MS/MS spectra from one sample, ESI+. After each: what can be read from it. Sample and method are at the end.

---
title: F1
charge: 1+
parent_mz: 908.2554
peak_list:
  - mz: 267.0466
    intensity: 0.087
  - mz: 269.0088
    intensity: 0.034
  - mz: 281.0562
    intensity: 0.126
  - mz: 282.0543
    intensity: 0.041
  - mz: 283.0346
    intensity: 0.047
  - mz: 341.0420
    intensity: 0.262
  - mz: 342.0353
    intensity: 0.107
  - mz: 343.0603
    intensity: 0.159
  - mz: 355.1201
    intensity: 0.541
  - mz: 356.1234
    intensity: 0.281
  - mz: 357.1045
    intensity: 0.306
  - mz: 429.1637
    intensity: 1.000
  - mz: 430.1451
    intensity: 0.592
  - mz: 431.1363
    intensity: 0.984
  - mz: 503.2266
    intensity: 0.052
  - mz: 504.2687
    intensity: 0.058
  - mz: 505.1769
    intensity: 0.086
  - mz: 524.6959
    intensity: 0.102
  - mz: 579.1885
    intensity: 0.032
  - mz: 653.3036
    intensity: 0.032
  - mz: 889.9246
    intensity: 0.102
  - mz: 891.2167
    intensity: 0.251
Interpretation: Likely siloxane background ion. A better scan would help confirm this. tR 66.4 min.

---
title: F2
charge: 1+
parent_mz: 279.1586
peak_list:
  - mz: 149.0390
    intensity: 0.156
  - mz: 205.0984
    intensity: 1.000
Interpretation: Composition C16H23O4+; not identified further. A better scan would help confirm this. Some main peaks are unassigned, so the spectrum may be mixed. tR 66.5 min.

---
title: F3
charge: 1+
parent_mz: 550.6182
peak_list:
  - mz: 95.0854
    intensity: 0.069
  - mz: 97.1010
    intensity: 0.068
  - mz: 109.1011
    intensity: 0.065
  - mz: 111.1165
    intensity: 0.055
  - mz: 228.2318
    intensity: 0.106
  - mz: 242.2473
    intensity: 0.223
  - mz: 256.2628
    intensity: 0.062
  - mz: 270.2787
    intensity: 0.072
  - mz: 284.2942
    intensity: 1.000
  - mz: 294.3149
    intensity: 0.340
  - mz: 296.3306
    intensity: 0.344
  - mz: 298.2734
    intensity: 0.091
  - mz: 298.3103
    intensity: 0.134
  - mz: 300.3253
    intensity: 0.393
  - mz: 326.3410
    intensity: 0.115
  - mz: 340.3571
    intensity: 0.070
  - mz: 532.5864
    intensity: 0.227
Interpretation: Low-mass fragments fit 111.1165 C8H15+, 109.1011 C8H13+, 97.1010 C7H13+, 95.0854 C7H11+. tR 66.5 min.

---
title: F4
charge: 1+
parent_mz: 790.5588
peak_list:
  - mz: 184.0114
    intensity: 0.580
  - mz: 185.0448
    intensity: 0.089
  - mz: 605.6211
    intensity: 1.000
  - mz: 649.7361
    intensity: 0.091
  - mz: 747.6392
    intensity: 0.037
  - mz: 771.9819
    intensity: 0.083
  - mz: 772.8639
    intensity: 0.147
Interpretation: Composition C42H81NO10P+; not identified further. Likely class: Glycerophospholipids. A better scan would help confirm this. tR 66.6 min.
Peak formulas, by exact mass: 185.0448: C8H9O5+; 605.6211: C41H81O2+

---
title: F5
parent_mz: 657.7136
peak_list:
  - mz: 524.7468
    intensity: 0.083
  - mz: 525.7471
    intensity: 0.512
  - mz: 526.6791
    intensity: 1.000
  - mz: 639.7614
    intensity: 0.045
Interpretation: Likely inorganic or metal-containing ion. A better scan would help confirm this. tR 66.7 min.

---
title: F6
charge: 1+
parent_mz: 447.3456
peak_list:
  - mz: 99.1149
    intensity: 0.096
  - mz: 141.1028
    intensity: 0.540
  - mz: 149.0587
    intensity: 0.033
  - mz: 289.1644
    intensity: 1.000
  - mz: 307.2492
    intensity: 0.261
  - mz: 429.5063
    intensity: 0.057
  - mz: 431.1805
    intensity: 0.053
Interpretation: Ion formula probably C28H47O4+. A better scan would help confirm this. Some main peaks are unassigned, so the spectrum may be mixed. tR 66.7 min.

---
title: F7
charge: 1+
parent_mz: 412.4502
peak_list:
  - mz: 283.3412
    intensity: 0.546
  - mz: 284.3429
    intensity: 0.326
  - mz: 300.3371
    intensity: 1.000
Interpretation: Composition C27H58NO+; not identified further. A better scan would help confirm this. tR 66.8 min.

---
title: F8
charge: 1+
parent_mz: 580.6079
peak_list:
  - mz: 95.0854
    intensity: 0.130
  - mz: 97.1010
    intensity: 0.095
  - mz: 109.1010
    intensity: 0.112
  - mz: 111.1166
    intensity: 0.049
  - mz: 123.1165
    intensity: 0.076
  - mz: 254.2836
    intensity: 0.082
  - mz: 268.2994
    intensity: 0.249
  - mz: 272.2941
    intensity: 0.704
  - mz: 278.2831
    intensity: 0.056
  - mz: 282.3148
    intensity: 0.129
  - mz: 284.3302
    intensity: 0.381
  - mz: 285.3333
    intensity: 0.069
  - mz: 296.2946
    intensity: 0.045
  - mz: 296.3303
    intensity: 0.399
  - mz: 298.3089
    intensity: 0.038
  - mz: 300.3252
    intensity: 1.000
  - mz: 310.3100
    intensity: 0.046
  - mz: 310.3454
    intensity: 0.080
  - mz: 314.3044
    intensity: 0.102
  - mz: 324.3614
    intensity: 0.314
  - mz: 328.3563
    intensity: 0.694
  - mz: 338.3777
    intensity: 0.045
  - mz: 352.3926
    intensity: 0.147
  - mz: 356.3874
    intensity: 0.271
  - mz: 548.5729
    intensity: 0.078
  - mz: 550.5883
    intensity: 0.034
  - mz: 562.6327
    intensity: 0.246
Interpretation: Low-mass fragments fit 123.1165 C9H15+, 109.1010 C8H13+, 97.1010 C7H13+, 95.0854 C7H11+. tR 66.9 min.

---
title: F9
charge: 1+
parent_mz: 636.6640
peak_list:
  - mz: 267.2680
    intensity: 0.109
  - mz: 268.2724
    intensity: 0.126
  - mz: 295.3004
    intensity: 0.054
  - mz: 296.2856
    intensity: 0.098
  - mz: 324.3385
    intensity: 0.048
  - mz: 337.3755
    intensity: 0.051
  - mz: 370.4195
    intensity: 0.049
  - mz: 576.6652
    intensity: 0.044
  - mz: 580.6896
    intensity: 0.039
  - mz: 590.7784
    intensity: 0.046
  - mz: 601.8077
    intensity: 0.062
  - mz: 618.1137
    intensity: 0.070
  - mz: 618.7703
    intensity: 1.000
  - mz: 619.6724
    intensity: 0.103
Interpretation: Composition C42H86NO2+; not identified further. A better scan would help confirm this. tR 66.9 min.

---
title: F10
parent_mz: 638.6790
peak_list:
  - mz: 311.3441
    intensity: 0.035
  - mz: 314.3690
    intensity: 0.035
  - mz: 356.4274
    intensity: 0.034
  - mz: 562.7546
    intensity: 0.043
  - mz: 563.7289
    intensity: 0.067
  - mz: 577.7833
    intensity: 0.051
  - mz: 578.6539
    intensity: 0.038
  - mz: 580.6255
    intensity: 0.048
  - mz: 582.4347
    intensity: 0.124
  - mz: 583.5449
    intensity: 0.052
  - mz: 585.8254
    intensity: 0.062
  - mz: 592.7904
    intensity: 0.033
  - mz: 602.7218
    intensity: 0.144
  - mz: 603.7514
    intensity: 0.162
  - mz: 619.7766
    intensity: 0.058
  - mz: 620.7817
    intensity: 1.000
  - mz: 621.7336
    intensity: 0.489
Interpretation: Ion formula probably C42H88NO2+. tR 66.9 min.

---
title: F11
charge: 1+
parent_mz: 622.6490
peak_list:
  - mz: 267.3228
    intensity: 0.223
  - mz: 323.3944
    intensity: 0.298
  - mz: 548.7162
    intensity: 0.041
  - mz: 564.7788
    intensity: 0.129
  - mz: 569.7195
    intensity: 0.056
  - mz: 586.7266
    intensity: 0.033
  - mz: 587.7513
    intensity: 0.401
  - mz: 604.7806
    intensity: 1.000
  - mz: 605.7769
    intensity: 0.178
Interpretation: Ion formula probably C41H84NO2+. A better scan would help confirm this. tR 67.0 min.

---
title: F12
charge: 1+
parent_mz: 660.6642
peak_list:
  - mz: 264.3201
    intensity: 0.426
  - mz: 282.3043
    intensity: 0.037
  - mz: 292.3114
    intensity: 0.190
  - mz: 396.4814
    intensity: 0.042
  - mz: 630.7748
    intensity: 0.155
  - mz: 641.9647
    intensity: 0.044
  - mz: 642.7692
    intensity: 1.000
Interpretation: Ion formula probably C44H86NO2+. A better scan would help confirm this. Some main peaks are unassigned, so the spectrum may be mixed. tR 67.2 min.

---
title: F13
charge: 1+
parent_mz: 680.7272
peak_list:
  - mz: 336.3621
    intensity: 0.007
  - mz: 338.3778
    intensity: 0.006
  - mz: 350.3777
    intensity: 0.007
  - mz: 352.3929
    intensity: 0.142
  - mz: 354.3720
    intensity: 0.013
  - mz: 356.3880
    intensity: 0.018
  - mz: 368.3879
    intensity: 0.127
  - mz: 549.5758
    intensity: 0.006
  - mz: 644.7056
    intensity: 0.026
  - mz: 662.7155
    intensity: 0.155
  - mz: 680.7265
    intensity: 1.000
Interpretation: Neutral losses: H2O to 662.7155, 2 H2O to 644.7056. tR 67.2 min.

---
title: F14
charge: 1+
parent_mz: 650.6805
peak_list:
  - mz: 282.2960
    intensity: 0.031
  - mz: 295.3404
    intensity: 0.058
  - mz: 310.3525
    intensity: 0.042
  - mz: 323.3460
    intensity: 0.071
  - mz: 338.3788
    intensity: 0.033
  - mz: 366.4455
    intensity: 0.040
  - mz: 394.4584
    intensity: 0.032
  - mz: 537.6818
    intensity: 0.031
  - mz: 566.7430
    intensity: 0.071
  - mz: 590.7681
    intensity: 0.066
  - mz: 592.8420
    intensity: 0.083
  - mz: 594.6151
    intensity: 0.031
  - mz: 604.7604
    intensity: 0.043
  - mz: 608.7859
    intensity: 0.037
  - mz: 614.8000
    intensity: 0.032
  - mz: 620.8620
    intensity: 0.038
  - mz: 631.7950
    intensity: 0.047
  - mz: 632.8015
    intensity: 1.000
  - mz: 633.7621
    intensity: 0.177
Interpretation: Ion formula probably C43H88NO2+. A better scan would help confirm this. tR 67.3 min.

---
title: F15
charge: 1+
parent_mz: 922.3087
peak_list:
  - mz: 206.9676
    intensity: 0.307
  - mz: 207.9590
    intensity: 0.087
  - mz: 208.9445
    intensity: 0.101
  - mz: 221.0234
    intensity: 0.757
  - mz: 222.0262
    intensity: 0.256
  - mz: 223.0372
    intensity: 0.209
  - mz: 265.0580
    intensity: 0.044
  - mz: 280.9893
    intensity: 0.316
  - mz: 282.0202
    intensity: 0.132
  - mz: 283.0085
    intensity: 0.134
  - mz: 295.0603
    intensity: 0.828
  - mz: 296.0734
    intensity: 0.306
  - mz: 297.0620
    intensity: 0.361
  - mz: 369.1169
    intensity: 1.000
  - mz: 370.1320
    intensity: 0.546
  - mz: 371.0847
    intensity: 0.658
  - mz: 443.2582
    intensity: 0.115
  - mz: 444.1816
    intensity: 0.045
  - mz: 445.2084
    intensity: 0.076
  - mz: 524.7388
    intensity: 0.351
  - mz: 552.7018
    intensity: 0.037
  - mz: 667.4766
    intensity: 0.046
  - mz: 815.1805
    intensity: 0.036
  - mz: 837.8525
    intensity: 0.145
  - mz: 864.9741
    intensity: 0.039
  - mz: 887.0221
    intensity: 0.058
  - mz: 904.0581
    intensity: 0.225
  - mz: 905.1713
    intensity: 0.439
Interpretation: Likely siloxane background ion. A better scan would help confirm this. tR 67.4 min.

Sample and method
Organism: Homo sapiens
Instrument: LTQ Orbitrap Velos
Material: primary lung fibroblasts
Treatment: icMERS-CoV infection
Time: 36 h
Method: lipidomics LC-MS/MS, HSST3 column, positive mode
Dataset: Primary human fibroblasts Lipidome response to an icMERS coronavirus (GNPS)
